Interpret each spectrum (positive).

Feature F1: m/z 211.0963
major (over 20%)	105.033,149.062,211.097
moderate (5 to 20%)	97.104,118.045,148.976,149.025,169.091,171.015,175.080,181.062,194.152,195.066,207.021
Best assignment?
Tentative composition C11H15O4+. Some main peaks are unassigned, so the spectrum may be mixed. tR 50 s.

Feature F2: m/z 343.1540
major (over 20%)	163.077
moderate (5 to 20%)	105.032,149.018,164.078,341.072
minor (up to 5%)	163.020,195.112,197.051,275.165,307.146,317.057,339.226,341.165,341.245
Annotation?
[M+H]+ of C20H22O5, probably Di(propylene glycol) dibenzoate, CC(COCC(C)OC(=O)c1ccccc1)OC(=O)c1ccccc1. This scan alone may not settle the call. Confidence 0.76. tR 50 s.
Peak assignments: m/z 163.077 C10H11O2+ (*CC(C)OC(=O)c1ccccc1)
Possible structures for C20H22O5 [M+H]+ (probability): 0.76 Di(propylene glycol) dibenzoate, CC(COCC(C)OC(=O)c1ccccc1)OC(=O)c1ccccc1 | 0.24 other

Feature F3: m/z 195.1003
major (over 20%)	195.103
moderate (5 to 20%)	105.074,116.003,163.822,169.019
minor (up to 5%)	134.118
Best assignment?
The ion is C11H15O3+. This scan alone may not settle the call. tR 51 s.

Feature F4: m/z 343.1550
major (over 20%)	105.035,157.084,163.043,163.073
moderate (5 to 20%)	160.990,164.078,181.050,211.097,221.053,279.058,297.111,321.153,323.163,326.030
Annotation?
Tentative composition C20H23O5+. Some main peaks are unassigned, so the spectrum may be mixed. tR 53 s.

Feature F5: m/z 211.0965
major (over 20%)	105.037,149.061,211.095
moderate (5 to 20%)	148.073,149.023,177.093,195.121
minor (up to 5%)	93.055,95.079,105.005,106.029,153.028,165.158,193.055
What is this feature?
[M+H]+ of C11H14O4, probably 2-(2-Hydroxyethoxy)ethyl benzoate, O=C(OCCOCCO)c1ccccc1. This scan alone may not settle the call. Confidence 0.74. tR 54 s.
Peak assignments: m/z 149.023 C8H5O3+ (loss of C3H10O) | m/z 149.061 C9H9O2+ (*CCOC(=O)c1ccccc1) | m/z 211.095 precursor
Possible structures for C11H14O4 [M+H]+ (probability): 0.74 2-(2-Hydroxyethoxy)ethyl benzoate, O=C(OCCOCCO)c1ccccc1 | 0.26 other

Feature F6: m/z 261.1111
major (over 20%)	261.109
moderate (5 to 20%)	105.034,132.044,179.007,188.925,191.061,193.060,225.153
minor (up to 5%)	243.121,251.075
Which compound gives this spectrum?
Tentative composition C15H17O4+. This scan alone may not settle the call. tR 54 s.

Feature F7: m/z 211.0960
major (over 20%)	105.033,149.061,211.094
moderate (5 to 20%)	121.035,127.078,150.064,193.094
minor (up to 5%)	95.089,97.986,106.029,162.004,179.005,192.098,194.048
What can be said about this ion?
[M+H]+ of C11H14O4, probably 2-(2-Hydroxyethoxy)ethyl benzoate, O=C(OCCOCCO)c1ccccc1. This scan alone may not settle the call. Confidence 0.74. tR 55 s.
Peak assignments: m/z 105.033 C7H5O+ benzoyl | m/z 149.061 C9H9O2+ (*CCOC(=O)c1ccccc1)
Possible structures for C11H14O4 [M+H]+ (probability): 0.74 2-(2-Hydroxyethoxy)ethyl benzoate, O=C(OCCOCCO)c1ccccc1 | 0.26 other

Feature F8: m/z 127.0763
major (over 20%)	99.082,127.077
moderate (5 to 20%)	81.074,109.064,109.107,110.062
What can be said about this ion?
The ion is C7H11O2+. This scan alone may not settle the call. tR 57 s.

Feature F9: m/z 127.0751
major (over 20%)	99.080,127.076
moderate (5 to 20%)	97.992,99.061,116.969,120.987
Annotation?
Likely formula C7H10O2 ([M+H]+, ion C7H11O2+). Confidence 0.83. tR 59 s.
Peak assignments: m/z 99.080 C6H11O+ (loss of CO) | m/z 127.076 precursor
Possible structures for C7H10O2 [M+H]+ (probability): 0.14 CC1CC(C)C(=O)C1=O | 0.04 hexa-1,3-dienyl formate, CCC=CC=COC=O | 0.82 other

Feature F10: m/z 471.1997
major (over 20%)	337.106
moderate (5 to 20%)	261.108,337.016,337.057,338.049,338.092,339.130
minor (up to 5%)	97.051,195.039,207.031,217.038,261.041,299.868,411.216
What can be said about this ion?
Likely formula C24H32O8 ([M+Na]+, ion C24H32NaO8+). This scan alone may not settle the call. Confidence 0.74. tR 62 s.
Peak assignments: m/z 261.041 C13H9O6+ | m/z 261.108 C13H18NaO4+ | m/z 337.106 C18H18NaO5+ (loss of C6H14O3)

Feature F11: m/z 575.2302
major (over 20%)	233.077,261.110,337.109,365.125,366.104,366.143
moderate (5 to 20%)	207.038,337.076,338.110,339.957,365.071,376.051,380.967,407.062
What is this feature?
Tentative composition C31H36NaO9+. This scan alone may not settle the call. Confidence 0.60. tR 65 s.
Peak assignments: m/z 233.077 C11H14NaO4+ | m/z 365.125 C18H21O8+

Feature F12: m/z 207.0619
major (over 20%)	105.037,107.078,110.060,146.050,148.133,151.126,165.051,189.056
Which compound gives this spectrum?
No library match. No formula scored well. Precursor loses C2H2O to 165.051. tR 66 s.

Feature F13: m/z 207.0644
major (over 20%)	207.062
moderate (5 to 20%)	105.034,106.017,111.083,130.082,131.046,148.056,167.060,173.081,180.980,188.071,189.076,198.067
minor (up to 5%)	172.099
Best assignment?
Tentative composition C9H12NaO4+. This scan alone may not settle the call. tR 67 s.

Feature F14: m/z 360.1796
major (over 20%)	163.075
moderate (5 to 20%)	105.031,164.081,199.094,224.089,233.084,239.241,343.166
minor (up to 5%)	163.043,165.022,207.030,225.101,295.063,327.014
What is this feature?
[M+NH4]+ of C20H22O5; best candidate, uncertain: Di(propylene glycol) dibenzoate, CC(COCC(C)OC(=O)c1ccccc1)OC(=O)c1ccccc1. Class: Benzene and substituted derivatives. Confidence 0.57. tR 68 s.
Peak assignments: m/z 163.075 C10H11O2+ (loss of C10H15NO3) | m/z 207.030 C10H7O5+ (loss of C10H19N) | m/z 224.089 C11H14NO4+ (loss of C9H12O) | m/z 233.084 C13H13O4+ (loss of C7H13NO)
Possible structures for C20H22O5 [M+NH4]+ (probability): 0.57 Di(propylene glycol) dibenzoate, CC(COCC(C)OC(=O)c1ccccc1)OC(=O)c1ccccc1 | 0.12 2-(2-benzoyloxypropoxy)propyl benzoate, CC(COC(=O)c1ccccc1)OCC(C)OC(=O)c1ccccc1 | 0.06 2-(1-benzoyloxypropan-2-yloxy)propyl benzoate, CC(COC(=O)c1ccccc1)OC(C)COC(=O)c1ccccc1 | 0.04 3-(3-benzoyloxypropoxy)propyl benzoate, O=C(OCCCOCCCOC(=O)c1ccccc1)c1ccccc1 | 0.21 other

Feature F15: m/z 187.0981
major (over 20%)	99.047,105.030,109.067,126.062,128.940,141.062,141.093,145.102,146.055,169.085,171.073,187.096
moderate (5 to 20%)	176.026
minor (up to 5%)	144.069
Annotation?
Tentative composition C9H15O4+. This scan alone may not settle the call. tR 69 s.

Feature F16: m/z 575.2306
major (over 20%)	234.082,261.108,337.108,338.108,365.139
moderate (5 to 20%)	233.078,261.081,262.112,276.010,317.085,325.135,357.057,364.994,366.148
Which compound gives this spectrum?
Tentative composition C31H36NaO9+. This scan alone may not settle the call. Confidence 0.60. tR 70 s.
Peak assignments: m/z 233.078 C11H14NaO4+ | m/z 261.108 C13H18NaO4+

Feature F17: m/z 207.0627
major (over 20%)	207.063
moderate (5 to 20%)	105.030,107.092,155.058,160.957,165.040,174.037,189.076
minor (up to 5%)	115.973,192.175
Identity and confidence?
Tentative composition C9H12NaO4+. This scan alone may not settle the call. tR 71 s.

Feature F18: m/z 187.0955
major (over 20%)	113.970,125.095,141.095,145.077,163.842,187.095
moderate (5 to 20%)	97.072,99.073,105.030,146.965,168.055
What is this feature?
Tentative composition C9H15O4+. This scan alone may not settle the call. Some main peaks are unassigned, so the spectrum may be mixed. tR 71 s.

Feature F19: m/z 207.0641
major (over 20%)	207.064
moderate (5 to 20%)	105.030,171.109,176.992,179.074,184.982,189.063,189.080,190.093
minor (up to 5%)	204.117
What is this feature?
Tentative composition C9H12NaO4+. This scan alone may not settle the call. tR 73 s.

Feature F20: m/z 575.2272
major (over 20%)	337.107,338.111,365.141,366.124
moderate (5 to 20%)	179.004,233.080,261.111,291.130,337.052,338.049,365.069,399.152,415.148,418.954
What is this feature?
Likely formula C31H36O9 ([M+Na]+, ion C31H36NaO9+). This scan alone may not settle the call. Confidence 0.72. tR 73 s.
Peak assignments: m/z 365.069 C20H13O7+ | m/z 365.141 C22H21O5+ | m/z 415.148 C24H24NaO5+ (loss of C7H12O4)

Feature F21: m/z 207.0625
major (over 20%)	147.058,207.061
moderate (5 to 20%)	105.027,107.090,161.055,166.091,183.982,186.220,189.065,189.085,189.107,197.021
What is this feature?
Tentative composition C9H12NaO4+. This scan alone may not settle the call. tR 74 s.

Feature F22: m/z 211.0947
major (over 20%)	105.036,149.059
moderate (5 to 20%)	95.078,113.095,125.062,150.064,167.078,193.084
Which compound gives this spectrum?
[M+H]+ of C11H14O4, probably 2-(2-Hydroxyethoxy)ethyl benzoate, O=C(OCCOCCO)c1ccccc1. Class: Benzene and substituted derivatives. This scan alone may not settle the call. Confidence 0.76. tR 77 s.
Peak assignments: m/z 113.095 C7H13O+ (loss of C4H2O3) | m/z 149.059 C9H9O2+ (*CCOC(=O)c1ccccc1) | m/z 193.084 C11H13O3+ (loss of H2O)
Possible structures for C11H14O4 [M+H]+ (probability): 0.76 2-(2-Hydroxyethoxy)ethyl benzoate, O=C(OCCOCCO)c1ccccc1 | 0.24 other

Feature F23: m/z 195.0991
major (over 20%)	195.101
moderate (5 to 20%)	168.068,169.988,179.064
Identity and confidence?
Tentative composition C9H16NaO3+. This scan alone may not settle the call. tR 77 s.

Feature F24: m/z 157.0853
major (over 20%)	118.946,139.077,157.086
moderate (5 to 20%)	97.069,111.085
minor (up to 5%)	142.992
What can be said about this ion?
Likely formula C8H12O3 ([M+H]+, ion C8H13O3+). tR 78 s.

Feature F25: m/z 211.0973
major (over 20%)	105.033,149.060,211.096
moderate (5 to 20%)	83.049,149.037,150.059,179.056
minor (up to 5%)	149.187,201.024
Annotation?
[M+H]+ of C11H14O4, probably 2-(2-Hydroxyethoxy)ethyl benzoate, O=C(OCCOCCO)c1ccccc1. Class: Benzene and substituted derivatives. Confidence 0.74. tR 88 s.
Peak assignments: m/z 83.049 C5H7O+ (loss of C6H8O3) | m/z 105.033 C7H5O+ benzoyl | m/z 149.060 C9H9O2+ (*CCOC(=O)c1ccccc1) | m/z 211.096 precursor
Possible structures for C11H14O4 [M+H]+ (probability): 0.74 2-(2-Hydroxyethoxy)ethyl benzoate, O=C(OCCOCCO)c1ccccc1 | 0.26 other

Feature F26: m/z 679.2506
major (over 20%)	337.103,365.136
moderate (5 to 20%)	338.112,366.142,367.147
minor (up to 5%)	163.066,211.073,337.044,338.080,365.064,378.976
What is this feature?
Tentative composition C35H35N8O5S+. This scan alone may not settle the call. Confidence 0.56. tR 89 s.
Possible structures for C35H34N8O5S [M+H]+ (probability): 0.17 [C-]#[N+]C(=Cc1cc2c(s1)-c1ccc(N(C)CCOC(=O)NCc3ccc(COc4nc(N)nc5nc[nH]c45)cc3)cc1C2(C)C)C(=O)OC | 0.08 COC(=O)C(C#N)=Cc1cc2c(s1)-c1ccc(N(C)CCOC(=O)NCc3ccc(COc4nc(N)nc5nc[nH]c45)cc3)cc1C2(C)C | 0.75 other

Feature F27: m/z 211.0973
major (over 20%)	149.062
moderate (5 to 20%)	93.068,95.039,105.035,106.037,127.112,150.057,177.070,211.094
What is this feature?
The ion is C11H15O4+. This scan alone may not settle the call. Some main peaks are unassigned, so the spectrum may be mixed. tR 91 s.

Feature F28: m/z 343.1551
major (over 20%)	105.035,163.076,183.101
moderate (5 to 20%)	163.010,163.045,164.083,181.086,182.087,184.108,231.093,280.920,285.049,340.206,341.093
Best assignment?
[M+H]+ of C20H22O5; best candidate, uncertain: Di(propylene glycol) dibenzoate, CC(COCC(C)OC(=O)c1ccccc1)OC(=O)c1ccccc1. Confidence 0.55. tR 92 s.
Peak assignments: m/z 163.076 C10H11O2+ (loss of C10H12O3) | m/z 181.086 C10H13O3+ (loss of C10H10O2) | m/z 183.101 C10H15O3+ (loss of C10H8O2)
Possible structures for C20H22O5 [M+H]+ (probability): 0.55 Di(propylene glycol) dibenzoate, CC(COCC(C)OC(=O)c1ccccc1)OC(=O)c1ccccc1 | 0.20 2-(2-benzoyloxypropoxy)propyl benzoate, CC(COC(=O)c1ccccc1)OCC(C)OC(=O)c1ccccc1 | 0.06 3-(3-benzoyloxypropoxy)propyl benzoate, O=C(OCCCOCCCOC(=O)c1ccccc1)c1ccccc1 | 0.06 2-(1-benzoyloxypropan-2-yloxy)propyl benzoate, CC(COC(=O)c1ccccc1)OC(C)COC(=O)c1ccccc1 | 0.13 other

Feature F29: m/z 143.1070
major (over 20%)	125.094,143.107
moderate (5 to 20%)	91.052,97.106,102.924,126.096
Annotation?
Likely formula C8H14O2 ([M+H]+, ion C8H15O2+). tR 94 s.

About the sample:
Sample origin: Homo sapiens
Instrument: maXis
This injection: treatment: decomposition of donor body outdoors; extract: 80% methanol; material: skin swab; method: reverse phase C18, positive ESI, maXis II; clinical group: deceased
Study: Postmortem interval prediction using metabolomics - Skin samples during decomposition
